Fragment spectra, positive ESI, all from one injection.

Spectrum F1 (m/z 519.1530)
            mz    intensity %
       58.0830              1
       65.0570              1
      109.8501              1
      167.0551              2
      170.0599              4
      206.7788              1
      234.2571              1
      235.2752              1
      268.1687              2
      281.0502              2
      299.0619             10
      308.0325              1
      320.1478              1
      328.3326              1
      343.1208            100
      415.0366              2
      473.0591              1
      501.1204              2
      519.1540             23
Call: Likely formula C25H27ClN2O8 ([M+H]+, ion C25H28ClN2O8+). Class: Organooxygen compounds. This scan alone may not settle the call. Energy setting: 20.
Assigned peaks: m/z 170.0599 C11H8NO+; m/z 343.1208 C19H20ClN2O2+; m/z 519.1540 C25H28ClN2O8+ (precursor)

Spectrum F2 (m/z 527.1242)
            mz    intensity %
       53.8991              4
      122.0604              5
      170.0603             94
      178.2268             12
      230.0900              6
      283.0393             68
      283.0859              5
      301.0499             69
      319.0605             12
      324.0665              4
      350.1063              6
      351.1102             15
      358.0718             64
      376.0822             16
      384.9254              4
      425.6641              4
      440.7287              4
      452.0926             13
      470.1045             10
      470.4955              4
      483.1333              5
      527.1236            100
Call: Losses from the precursor: C2H5NO2 to 452.0926. Formula candidates: C32H19N2O6+ (score 0.39, explains 82%). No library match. Energy setting: 20.

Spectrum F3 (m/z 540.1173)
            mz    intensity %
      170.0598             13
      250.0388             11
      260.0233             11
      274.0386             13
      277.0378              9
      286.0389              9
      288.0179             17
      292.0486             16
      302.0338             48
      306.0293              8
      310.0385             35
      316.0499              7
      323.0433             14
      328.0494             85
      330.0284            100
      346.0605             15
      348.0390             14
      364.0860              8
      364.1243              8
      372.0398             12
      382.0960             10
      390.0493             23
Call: Formula candidates: C23H26NO12S+ (score 0.57, explains 96%). If C23H26NO12S+: fragments: 390.0493 C14H16NO10S+, 382.0960 C17H20NO7S+, 372.0398 C14H14NO9S+, 364.0860 C17H18NO6S+, 348.0390 C12H14NO9S+, 346.0605 C13H16NO8S+, 330.0284 C12H12NO8S+, 328.0494 C13H14NO7S+, 323.0433 C11H15O9S+, 316.0499 C12H14NO7S+, 310.0385 C13H12NO6S+, 306.0293 C10H12NO8S+, 302.0338 C11H12NO7S+, 292.0486 C10H14NO7S+, 288.0179 C10H10NO7S+, 286.0389 C11H12NO6S+, 277.0378 C10H13O7S+, 274.0386 C10H12NO6S+, 260.0233 C9H10NO6S+, 250.0388 C8H12NO6S+, 170.0598 C11H8NO+. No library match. Energy setting: 20.

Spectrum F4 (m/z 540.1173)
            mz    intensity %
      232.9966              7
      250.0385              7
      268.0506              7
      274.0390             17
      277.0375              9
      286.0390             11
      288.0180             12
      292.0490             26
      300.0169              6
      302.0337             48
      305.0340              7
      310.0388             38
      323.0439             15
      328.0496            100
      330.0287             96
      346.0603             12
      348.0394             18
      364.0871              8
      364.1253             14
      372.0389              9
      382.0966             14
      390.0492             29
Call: Formula candidates: C23H26NO12S+ (score 0.24, explains 97%). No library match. Energy setting: 20.

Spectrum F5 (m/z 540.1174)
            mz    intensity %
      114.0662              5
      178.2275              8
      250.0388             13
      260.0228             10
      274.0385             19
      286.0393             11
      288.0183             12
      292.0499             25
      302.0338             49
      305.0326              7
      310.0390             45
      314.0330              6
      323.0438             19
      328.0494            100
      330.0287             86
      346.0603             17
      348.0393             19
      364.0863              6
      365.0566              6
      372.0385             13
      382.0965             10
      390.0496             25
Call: Low-mass fragments fit 114.0662 C4H8N3O+. Formula candidates: C23H26NO12S+ (score 0.25, explains 97%). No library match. Energy setting: 20.

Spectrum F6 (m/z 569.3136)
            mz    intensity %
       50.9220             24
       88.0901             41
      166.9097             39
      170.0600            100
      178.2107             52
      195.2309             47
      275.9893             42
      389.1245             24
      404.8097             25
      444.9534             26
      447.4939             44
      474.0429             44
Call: Tentative composition C24H50NaO13+. This ion alone may not settle the call. Much of the strong signal is not assigned to this ion. Energy setting: 20.

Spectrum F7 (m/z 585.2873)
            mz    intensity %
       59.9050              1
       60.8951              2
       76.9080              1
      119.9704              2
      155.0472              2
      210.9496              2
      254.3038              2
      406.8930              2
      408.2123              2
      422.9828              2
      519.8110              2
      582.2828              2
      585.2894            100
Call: Tentative composition C24H50KO13+. This ion alone may not settle the call. Energy setting: 20.

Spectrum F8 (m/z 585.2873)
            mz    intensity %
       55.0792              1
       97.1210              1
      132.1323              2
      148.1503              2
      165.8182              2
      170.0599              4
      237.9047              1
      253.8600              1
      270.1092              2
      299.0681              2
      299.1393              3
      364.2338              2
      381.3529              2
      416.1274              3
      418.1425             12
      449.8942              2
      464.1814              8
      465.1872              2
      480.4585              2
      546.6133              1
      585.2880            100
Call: Tentative composition C24H50KO13+. This ion alone may not settle the call. Energy setting: 20.

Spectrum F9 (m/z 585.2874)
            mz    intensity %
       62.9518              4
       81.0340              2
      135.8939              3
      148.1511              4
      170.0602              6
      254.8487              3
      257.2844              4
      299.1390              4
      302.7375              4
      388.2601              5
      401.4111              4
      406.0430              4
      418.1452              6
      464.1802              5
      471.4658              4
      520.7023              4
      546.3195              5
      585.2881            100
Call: Tentative composition C24H50KO13+. This ion alone may not settle the call. Energy setting: 20.

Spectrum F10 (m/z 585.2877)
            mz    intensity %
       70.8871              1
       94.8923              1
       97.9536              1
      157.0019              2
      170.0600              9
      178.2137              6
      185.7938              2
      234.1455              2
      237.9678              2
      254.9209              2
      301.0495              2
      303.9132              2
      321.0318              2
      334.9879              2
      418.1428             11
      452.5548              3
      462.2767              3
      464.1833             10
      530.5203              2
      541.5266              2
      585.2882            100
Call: Tentative composition C24H50KO13+. This ion alone may not settle the call. Energy setting: 20.

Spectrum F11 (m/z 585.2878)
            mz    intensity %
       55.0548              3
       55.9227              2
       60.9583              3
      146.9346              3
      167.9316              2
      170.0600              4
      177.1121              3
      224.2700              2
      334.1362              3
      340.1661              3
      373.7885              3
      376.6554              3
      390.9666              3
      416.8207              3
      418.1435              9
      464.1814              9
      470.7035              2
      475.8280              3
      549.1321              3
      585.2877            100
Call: Tentative composition C24H50KO13+. This ion alone may not settle the call. Energy setting: 20.

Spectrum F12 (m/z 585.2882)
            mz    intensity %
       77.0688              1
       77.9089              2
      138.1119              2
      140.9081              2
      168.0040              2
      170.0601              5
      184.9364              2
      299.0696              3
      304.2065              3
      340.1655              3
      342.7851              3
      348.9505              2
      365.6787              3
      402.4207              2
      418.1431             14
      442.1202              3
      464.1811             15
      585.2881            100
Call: Tentative composition C24H50KO13+. This ion alone may not settle the call. Energy setting: 20.

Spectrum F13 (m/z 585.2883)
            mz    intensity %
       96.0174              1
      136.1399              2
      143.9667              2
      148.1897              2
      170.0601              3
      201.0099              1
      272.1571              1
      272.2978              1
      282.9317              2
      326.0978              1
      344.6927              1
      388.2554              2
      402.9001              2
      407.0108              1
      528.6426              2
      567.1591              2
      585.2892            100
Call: Tentative composition C24H50KO13+. This ion alone may not settle the call. Energy setting: 20.

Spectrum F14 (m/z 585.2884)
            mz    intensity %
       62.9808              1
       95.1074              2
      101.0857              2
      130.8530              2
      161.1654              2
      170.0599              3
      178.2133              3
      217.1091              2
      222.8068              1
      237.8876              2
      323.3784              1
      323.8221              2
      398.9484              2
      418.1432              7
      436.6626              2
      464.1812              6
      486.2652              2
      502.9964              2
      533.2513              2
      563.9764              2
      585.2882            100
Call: Tentative composition C24H50KO13+. This ion alone may not settle the call. Energy setting: 20.

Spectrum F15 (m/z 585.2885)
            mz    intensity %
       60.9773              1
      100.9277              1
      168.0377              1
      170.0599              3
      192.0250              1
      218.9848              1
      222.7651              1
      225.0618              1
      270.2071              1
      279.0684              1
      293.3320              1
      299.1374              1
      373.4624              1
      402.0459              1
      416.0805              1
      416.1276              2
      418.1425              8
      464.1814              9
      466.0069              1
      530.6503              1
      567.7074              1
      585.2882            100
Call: Tentative composition C24H50KO13+. This ion alone may not settle the call. Energy setting: 20.

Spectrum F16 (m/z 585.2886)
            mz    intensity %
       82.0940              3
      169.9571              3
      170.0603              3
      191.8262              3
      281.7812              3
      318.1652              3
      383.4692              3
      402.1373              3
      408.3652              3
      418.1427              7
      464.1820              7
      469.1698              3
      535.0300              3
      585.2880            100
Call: Tentative composition C24H50KO13+. This ion alone may not settle the call. Energy setting: 20.

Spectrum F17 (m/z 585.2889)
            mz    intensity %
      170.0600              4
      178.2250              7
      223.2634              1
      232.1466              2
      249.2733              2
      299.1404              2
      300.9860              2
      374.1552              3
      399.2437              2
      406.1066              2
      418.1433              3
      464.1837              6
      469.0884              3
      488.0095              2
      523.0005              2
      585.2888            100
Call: Tentative composition C24H50KO13+. This ion alone may not settle the call. Energy setting: 20.

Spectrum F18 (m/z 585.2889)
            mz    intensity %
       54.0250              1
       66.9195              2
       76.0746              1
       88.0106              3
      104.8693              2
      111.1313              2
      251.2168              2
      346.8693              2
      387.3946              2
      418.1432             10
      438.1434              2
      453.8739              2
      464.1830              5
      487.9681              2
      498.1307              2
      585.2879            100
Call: Tentative composition C24H50KO13+. This ion alone may not settle the call. Energy setting: 20.

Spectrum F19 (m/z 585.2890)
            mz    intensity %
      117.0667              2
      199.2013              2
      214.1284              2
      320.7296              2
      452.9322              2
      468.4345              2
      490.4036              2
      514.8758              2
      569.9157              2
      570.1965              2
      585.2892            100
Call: Tentative composition C24H50KO13+. This ion alone may not settle the call. Energy setting: 20.

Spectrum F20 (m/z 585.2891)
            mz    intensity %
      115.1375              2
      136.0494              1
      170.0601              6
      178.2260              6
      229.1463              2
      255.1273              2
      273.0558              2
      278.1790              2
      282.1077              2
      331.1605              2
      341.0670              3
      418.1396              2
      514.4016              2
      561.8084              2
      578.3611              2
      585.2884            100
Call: Tentative composition C24H50KO13+. This ion alone may not settle the call. Energy setting: 20.

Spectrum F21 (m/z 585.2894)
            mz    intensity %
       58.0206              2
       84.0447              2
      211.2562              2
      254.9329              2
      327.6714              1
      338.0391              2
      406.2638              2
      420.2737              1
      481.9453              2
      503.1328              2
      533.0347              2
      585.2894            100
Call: Tentative composition C24H50KO13+. This ion alone may not settle the call. Energy setting: 20.

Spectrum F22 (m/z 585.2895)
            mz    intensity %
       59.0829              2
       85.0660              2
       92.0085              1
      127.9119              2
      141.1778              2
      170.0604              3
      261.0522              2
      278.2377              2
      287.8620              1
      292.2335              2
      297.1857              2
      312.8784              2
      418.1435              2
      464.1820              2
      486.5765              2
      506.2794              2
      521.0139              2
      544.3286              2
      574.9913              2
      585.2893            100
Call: Tentative composition C24H50KO13+. This ion alone may not settle the call. Energy setting: 20.

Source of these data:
Study organism: Homo sapiens
Data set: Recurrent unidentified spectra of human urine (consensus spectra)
